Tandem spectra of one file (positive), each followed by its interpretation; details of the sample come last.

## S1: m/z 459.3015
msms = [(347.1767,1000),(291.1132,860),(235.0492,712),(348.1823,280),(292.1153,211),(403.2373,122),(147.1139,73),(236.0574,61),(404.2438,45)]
Likely formula C28H43O3P ([M+H]+, ion C28H44O3P+). Elutes at 590 s.
Peaks: 403.2373 C24H36O3P+ (loss of C4H8); 291.1132 C16H20O3P+; 235.0492 C12H12O3P+
Possible structures for C28H43O3P [M+H]+ (probability): bis(2,4-ditert-butylphenyl) hydrogen phosphite, CC(C)(C)c1ccc(OP(O)Oc2ccc(C(C)(C)C)cc2C(C)(C)C)c(C(C)(C)C)c1 (49%); bis(3,5-ditert-butylphenyl) hydrogen phosphite, CC(C)(C)c1cc(OP(O)Oc2cc(C(C)(C)C)cc(C(C)(C)C)c2)cc(C(C)(C)C)c1 (3%); bis(3,4-ditert-butylphenyl) hydrogen phosphite, CC(C)(C)c1ccc(OP(O)Oc2ccc(C(C)(C)C)c(C(C)(C)C)c2)cc1C(C)(C)C (3%); not listed (45%)

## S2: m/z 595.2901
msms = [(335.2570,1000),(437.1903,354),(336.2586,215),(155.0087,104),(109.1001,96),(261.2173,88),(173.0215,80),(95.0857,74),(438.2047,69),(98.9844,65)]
Small ions: 109.1001 C8H13+. Ranked ion formulas (unconfirmed): C29H48NaO9S+ (89% of fragment height). Elutes at 377 s.

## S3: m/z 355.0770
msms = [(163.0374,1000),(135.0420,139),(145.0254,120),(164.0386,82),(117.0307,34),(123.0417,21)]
Likely formula C17H16O7 ([M+Na]+, ion C17H16NaO7+). Elutes at 183 s.
Peaks: 163.0374 C9H7O3+; 145.0254 C7H6NaO2+; 135.0420 C8H7O2+
Possible structures for C17H16O7 [M+Na]+ (probability): O=C(C=Cc1ccc(O)c(O)c1)OCC(O)c1ccc(O)c(O)c1 (in silico) (14%); not listed (86%)

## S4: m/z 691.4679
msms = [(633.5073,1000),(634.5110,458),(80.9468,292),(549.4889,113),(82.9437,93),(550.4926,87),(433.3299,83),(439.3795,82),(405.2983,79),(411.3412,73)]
Ion formula probably C38H69NaO7P+. This ion alone may not settle the call. Much of the strong signal is not assigned to this ion. Elutes at 553 s.

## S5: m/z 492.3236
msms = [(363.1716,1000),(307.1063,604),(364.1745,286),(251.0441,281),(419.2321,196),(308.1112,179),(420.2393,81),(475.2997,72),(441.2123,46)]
Ion formula C28H47NO4P+; adduct and structure open. Elutes at 493 s.

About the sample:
Source given for the study: food metagenome
Mass spectrometer: maXis
Study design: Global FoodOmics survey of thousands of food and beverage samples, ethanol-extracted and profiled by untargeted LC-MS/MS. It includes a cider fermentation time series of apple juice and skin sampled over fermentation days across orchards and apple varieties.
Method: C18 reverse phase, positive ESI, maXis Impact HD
Material: beverage
Extract: ethanol-water
Study: GFOP - Food - Plate1-26;28
Tags: Food, Global FoodOmics, GFOP, Beverage
